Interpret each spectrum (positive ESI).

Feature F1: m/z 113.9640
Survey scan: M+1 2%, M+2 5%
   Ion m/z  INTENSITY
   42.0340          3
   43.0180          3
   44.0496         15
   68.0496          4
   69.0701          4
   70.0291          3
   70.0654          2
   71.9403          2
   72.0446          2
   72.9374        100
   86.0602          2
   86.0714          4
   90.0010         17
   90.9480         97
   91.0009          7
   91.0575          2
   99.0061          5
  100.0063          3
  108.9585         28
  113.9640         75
Probably not a sample metabolite as such: iron adduct ion, FeC2H4NO+. Eluted at 211 s. Collision energy 30.

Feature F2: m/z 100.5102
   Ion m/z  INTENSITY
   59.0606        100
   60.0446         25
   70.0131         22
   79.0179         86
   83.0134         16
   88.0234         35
No confident formula. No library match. Eluted at 211 s. Collision energy 30.

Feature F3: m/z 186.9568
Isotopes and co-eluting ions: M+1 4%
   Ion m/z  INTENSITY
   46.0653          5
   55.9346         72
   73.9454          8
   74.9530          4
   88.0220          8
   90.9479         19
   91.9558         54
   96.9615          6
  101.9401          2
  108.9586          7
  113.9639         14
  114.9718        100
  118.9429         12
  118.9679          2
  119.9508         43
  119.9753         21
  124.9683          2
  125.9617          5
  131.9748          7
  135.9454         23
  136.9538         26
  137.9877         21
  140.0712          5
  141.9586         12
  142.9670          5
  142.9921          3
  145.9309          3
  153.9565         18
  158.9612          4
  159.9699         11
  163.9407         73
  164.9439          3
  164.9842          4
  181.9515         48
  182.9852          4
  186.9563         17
Reads as inorganic or metal-containing ion. Eluted at 211 s. Collision energy 30.

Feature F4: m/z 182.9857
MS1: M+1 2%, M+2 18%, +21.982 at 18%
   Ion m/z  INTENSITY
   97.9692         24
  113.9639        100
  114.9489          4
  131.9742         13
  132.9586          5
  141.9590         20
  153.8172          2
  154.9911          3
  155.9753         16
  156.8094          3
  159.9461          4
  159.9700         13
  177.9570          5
Reads as inorganic or metal-containing ion. Eluted at 211 s. Collision energy 30.

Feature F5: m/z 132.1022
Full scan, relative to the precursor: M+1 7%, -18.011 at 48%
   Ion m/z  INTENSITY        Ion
   44.0499          2
   86.0967        100  C5H12N+
   87.1001          3
   88.0045          4
  113.9636          3
  132.1023          3 precursor
Tentatively Leucine, CC(C)CC(N)C(=O)O or a related isomer (C6H13NO2, [M+H]+). Likely class: Carboxylic acids and derivatives. Eluted at 211 s. Collision energy 30.
Candidates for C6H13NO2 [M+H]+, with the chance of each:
Leucine, CC(C)CC(N)C(=O)O: 0.61
Isoleucine, CCC(C)C(N)C(=O)O: 0.07
none of these: 0.32

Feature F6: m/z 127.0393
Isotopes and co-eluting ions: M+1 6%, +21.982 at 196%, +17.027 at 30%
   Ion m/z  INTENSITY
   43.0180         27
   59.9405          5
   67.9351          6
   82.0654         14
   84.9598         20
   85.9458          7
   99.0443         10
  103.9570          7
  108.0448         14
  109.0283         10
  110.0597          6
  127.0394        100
The ion is C6H7O3+. Eluted at 211 s. Collision energy 30.

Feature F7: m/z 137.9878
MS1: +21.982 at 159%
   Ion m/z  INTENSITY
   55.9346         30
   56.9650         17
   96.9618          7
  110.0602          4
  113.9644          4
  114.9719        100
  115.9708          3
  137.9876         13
Reads as inorganic or metal-containing ion. Eluted at 212 s. Collision energy 30.

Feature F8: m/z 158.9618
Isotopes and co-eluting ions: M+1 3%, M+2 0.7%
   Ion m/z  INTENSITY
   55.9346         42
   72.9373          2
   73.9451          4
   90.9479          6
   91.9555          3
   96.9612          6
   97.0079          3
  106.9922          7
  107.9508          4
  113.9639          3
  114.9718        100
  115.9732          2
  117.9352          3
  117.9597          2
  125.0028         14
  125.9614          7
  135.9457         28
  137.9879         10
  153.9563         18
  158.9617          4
Reads as inorganic or metal-containing ion. Eluted at 212 s. Collision energy 30.

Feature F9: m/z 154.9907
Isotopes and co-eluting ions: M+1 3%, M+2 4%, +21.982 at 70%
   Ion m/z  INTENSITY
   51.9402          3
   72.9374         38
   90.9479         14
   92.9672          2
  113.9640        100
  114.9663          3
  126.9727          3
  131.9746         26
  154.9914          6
Reads as inorganic or metal-containing ion. Eluted at 212 s. Collision energy 30.

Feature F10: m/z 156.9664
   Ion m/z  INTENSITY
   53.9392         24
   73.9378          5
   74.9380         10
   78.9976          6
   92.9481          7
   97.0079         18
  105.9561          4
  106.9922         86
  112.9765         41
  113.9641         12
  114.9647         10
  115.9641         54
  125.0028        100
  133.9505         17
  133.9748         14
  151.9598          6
Reads as inorganic or metal-containing ion. Eluted at 212 s. Collision energy 30.

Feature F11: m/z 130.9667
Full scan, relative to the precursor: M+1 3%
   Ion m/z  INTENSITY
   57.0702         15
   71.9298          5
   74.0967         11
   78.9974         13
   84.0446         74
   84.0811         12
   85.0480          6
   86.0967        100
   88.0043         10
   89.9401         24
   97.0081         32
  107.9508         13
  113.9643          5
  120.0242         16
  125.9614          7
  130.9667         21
No confident formula. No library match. Eluted at 212 s. Collision energy 30.

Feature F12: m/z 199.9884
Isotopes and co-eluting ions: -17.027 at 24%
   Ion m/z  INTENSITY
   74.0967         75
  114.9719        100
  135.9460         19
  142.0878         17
Probably not a sample metabolite as such: iron adduct ion, FeC5H8N2O3+. This scan alone may not settle the call. Eluted at 212 s. Collision energy 30.

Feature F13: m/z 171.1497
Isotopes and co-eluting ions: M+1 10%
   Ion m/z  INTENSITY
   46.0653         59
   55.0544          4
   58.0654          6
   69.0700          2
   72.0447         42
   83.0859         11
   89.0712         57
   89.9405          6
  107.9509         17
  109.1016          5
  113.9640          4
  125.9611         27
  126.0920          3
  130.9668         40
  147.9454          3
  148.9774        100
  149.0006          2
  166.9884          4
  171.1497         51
Tentative composition C9H19N2O+. Eluted at 213 s. Collision energy 30.

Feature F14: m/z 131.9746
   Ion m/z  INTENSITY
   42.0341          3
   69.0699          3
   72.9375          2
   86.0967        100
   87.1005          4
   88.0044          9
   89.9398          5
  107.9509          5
Probably not a sample metabolite as such: iron adduct ion, FeC2H6NO2+. This scan alone may not settle the call. The spectrum may be mixed. Eluted at 213 s. Collision energy 30.

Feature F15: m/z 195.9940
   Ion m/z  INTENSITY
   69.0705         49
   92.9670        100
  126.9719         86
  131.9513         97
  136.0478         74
Reads as inorganic or metal-containing ion. Eluted at 213 s. Collision energy 30.

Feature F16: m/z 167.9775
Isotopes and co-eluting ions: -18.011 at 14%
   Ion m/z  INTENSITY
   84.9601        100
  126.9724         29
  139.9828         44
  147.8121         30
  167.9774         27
Reads as inorganic or metal-containing ion. Eluted at 213 s. Collision energy 30.

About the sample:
Species: Chryseobacterium timonianum
Acquired on: Thermo Orbitrap Exploris 120
Material: sterilized milk culture
Group: psychrophile
Treatment: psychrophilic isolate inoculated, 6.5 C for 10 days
Strain: isolate C5
Method: positive ion mode
Run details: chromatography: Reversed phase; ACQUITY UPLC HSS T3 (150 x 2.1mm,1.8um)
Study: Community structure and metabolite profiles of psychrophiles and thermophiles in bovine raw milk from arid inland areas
